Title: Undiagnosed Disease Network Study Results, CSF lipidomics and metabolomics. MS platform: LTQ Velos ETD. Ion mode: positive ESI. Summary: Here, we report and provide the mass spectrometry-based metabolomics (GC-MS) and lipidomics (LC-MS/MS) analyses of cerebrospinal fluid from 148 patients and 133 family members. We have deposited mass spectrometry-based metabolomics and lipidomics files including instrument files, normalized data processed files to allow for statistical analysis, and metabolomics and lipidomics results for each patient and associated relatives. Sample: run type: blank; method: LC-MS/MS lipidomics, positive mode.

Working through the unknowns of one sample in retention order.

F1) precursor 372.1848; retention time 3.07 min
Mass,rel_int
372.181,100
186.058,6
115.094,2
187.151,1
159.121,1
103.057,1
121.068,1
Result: Formula candidates: C18H30NO5S+ 0.52. The first would be C18H29NO5S as [M+H]+. Under C18H30NO5S+: assigned ions: 187.151 C11H23S+, 186.058 C8H12NO2S+, 159.121 C9H19S+, 121.068 C5H13OS+, 103.057 C5H11S+.

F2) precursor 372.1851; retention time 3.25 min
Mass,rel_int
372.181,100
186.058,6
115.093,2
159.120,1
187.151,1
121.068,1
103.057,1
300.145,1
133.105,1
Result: Formula candidates: C18H30NO5S+ 0.33.

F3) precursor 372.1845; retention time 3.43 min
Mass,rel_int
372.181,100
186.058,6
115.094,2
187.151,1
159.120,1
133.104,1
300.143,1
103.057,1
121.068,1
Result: Formula candidates: C18H30NO5S+ 0.52. The first would be C18H29NO5S as [M+H]+. Under C18H30NO5S+: fragments: 300.143 C18H22NOS+, 187.151 C11H23S+, 186.058 C8H12NO2S+, 159.120 C9H19S+, 133.104 C7H17S+, 121.068 C5H13OS+, 103.057 C5H11S+.

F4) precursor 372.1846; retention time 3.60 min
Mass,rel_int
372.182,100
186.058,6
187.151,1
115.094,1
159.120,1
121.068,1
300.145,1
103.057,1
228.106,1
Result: Formula candidates: C18H30NO5S+ 0.45.

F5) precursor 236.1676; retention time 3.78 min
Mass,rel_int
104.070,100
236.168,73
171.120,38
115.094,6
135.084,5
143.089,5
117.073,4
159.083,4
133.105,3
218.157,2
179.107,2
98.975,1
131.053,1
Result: Formula candidates: C11H26NO2S+ 0.80. The first would be C11H25NO2S as [M+H]+. Under C11H26NO2S+: peaks explained: 171.120 C10H19S+, 143.089 C8H15S+, 135.084 C6H15OS+, 117.073 C6H13S+, 104.070 C4H10NO2+.

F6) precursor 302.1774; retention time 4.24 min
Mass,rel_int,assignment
158.084,100,C5H9FN5+
145.101,28,C11H13+
302.177,24,C16H21FN5+ precursor
138.078,7,C5H8N5+
Result: Likely formula C16H20FN5 ([M+H]+, ion C16H21FN5+).
Chance of each structure for C16H20FN5 [M+H]+: Indaziflam, Cc1ccc2c(c1)C(Nc1nc(N)nc(C(C)F)n1)C(C)C2 31%; not listed 69%

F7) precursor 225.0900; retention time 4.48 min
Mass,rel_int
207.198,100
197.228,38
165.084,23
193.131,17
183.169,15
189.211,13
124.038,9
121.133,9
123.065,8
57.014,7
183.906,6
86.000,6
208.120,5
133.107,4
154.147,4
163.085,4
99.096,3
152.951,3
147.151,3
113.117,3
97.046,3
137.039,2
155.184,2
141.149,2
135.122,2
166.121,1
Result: The ion is C15H13O2+. A better scan would help confirm this. Some main peaks are unassigned, so the spectrum may be mixed.

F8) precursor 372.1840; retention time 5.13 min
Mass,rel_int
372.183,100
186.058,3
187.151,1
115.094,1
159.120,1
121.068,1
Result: Formula candidates: C18H30NO5S+ 0.37.

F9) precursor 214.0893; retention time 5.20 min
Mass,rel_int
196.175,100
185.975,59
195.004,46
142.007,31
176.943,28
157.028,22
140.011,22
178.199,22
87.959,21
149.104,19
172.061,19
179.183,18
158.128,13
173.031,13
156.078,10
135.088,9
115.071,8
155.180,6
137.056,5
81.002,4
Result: Unknown.

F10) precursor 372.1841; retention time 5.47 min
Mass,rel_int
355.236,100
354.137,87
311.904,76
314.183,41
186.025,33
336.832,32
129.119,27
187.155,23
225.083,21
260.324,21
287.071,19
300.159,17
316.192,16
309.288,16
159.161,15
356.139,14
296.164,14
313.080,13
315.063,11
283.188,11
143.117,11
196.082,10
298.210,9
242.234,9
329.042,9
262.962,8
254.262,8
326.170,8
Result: Small ions: 159.161 C7H19N4+.

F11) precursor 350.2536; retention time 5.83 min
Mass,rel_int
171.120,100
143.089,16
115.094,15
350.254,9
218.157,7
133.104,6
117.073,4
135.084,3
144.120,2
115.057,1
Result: Formula candidates: C21H36NOS+ 0.36.

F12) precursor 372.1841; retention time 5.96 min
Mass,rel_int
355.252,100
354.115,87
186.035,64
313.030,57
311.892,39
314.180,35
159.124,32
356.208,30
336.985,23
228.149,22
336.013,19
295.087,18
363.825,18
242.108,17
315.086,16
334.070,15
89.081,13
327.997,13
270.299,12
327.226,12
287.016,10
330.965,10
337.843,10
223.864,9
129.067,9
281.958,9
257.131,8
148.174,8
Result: Small ions: 159.124 C6H15N4O+.

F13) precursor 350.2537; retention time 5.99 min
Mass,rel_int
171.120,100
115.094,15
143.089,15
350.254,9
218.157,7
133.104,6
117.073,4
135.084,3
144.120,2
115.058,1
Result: Formula candidates: C21H36NOS+ 0.33.

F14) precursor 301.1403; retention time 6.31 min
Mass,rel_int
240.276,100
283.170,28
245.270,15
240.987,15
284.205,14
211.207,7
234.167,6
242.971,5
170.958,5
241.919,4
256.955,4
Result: The ion is C16H22NaO4+. Another ion of the same compound would help confirm this.

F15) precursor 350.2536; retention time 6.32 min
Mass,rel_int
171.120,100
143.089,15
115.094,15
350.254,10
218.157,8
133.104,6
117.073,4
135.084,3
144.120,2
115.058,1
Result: Formula candidates: C21H36NOS+ 0.31.

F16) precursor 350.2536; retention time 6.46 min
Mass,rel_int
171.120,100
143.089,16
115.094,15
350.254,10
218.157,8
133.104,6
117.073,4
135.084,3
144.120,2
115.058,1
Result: Formula candidates: C21H36NOS+ 0.35.

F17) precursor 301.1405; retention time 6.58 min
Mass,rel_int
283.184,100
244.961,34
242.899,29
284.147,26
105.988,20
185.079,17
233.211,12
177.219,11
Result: The ion is C16H22NaO4+. Another ion of the same compound would help confirm this.

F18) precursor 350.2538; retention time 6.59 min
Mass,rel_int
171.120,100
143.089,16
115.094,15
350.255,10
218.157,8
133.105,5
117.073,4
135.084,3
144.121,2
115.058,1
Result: Formula candidates: C21H36NOS+ 0.26.

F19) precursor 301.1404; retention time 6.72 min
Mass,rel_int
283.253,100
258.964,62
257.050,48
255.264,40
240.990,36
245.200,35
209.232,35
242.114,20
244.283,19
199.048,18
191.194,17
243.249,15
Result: The ion is C16H22NaO4+. Another ion of the same compound would help confirm this.
